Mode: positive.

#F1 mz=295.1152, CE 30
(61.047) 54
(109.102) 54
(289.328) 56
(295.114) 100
Ion formula C13H20NaO6+; adduct and structure open. This ion alone may not settle the call. The spectrum may be mixed. Observed at 591 s.

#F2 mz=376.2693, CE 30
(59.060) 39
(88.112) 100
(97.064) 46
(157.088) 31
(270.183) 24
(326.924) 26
Best ion formula, uncertain: C19H38NO6+. This scan alone may not settle the call. The spectrum may be mixed. Observed at 592 s.
Annotated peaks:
- 88.112 C5H14N+
- 97.064 C6H9O+
- 157.088 C11H11N+•

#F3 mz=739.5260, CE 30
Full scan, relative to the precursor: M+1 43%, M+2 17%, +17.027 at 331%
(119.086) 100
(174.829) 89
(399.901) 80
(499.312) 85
Best ion formula, uncertain: C44H71N2O7+. This ion alone may not settle the call. Observed at 593 s.

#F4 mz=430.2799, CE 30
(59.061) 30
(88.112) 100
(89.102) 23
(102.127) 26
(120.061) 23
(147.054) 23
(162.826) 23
By mass alone: 88.112 C5H14N+, 59.061 C2H7N2+. No formula scored well. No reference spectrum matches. The spectrum may be mixed. Observed at 594 s.

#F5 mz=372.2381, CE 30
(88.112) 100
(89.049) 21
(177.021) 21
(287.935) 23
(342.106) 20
By mass alone: 88.112 C5H14N+. No formula scored well. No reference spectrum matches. The spectrum may be mixed. Observed at 594 s.

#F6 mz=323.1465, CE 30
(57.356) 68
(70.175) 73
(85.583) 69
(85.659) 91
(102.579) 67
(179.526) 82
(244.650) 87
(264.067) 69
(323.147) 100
Ion formula C15H24NaO6+; adduct and structure open. This ion alone may not settle the call. Much of the strong signal is not assigned to this ion. The spectrum may be mixed. Observed at 594 s.

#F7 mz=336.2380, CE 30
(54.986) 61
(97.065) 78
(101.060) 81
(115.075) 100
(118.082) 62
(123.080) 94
Best ion formula, uncertain: C16H34NO6+. The spectrum may be mixed. Observed at 595 s.
Annotated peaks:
- 97.065 C6H9O+
- 101.060 C5H9O2+
- 115.075 C6H11O2+
- 123.080 C8H11O+

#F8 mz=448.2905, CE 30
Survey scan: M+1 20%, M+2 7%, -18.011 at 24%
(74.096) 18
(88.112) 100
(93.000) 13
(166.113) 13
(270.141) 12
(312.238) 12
By mass alone: 88.112 C5H14N+, 74.096 C4H12N+. No formula scored well. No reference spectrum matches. Observed at 598 s.

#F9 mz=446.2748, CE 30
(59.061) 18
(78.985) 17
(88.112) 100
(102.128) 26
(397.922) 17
By mass alone: 88.112 C5H14N+, 59.061 C2H7N2+. No formula scored well. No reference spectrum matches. The spectrum may be mixed. Observed at 598 s.

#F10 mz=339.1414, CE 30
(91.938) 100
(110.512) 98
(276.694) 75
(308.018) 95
Ion formula C15H24NaO7+; adduct and structure open. This ion alone may not settle the call. Much of the strong signal is not assigned to this ion. The spectrum may be mixed. Observed at 603 s.

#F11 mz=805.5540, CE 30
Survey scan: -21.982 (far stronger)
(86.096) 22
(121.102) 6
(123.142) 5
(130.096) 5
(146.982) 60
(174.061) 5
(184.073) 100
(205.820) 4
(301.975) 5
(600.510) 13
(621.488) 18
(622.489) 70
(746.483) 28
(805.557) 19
Ion formula C44H80NNaO8P+; adduct and structure open. What was isolated is the M+1 isotope of that ion. Observed at 606 s.

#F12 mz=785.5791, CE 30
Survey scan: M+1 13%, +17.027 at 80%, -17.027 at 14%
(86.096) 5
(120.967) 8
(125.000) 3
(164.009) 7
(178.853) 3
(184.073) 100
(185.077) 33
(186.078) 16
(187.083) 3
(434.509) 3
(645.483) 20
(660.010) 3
Best ion formula, uncertain: C43H82N2O8P+. This ion alone may not settle the call. Observed at 611 s.
Annotated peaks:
- 86.096 C5H12N+
- 184.073 C5H15NO4P+
- 645.483 C36H70O7P+ (C7H12N2O lost)

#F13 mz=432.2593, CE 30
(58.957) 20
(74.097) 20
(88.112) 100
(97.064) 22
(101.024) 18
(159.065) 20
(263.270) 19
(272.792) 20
By mass alone: 159.065 C7H11O4+, 88.112 C5H14N+, 74.097 C4H12N+. No formula scored well. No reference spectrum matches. The spectrum may be mixed. Observed at 612 s.

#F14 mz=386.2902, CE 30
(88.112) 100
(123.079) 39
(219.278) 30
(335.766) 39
Best ion formula, uncertain: C21H40NO5+. The spectrum may be mixed. Observed at 615 s.
Annotated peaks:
- 88.112 C5H14N+
- 123.079 C8H11O+

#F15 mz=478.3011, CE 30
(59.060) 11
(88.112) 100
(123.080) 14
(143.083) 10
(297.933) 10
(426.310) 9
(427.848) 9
By mass alone: 123.080 C8H11O+, 88.112 C5H14N+, 59.060 C2H7N2+. No formula scored well. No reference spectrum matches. The spectrum may be mixed. Observed at 619 s.

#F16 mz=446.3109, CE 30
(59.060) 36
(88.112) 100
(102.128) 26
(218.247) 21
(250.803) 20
By mass alone: 102.128 C6H16N+, 88.112 C5H14N+, 59.060 C2H7N2+. No formula scored well. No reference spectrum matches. The spectrum may be mixed. Observed at 619 s.

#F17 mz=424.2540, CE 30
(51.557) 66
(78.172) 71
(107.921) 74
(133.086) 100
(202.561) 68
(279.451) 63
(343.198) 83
Best ion formula, uncertain: C19H38NO9+. This ion alone may not settle the call. Much of the strong signal is not assigned to this ion. The spectrum may be mixed. Observed at 620 s.

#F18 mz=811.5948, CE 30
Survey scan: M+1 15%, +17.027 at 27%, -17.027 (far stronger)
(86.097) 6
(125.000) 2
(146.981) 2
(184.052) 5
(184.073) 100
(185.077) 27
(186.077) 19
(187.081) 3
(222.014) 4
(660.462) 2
Best ion formula, uncertain: C45H84N2O8P+. Observed at 621 s.
Annotated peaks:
- 86.097 C5H12N+
- 184.073 C5H15NO4P+

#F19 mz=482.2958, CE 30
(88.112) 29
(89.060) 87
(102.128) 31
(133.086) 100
Ion formula C22H44NO10+; adduct and structure open. This scan alone may not settle the call. The spectrum may be mixed. Observed at 623 s.
Annotated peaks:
- 88.112 C5H14N+
- 89.060 C4H9O2+
- 102.128 C6H16N+
- 133.086 C6H13O3+

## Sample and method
Organism or sample type: Caenorhabditis elegans
Instrument: Thermo Orbitrap ID-X Tribrid
Medium: NGM plates with OP50, 51 mM NaCl
Time: day 1 adult
Genotype: osm-8(dr170) mutant
Method: positive mode lipidomics, C18
Material: whole worms (day 1 adults)
Sample: sample source: C.Elegans tissue
Study: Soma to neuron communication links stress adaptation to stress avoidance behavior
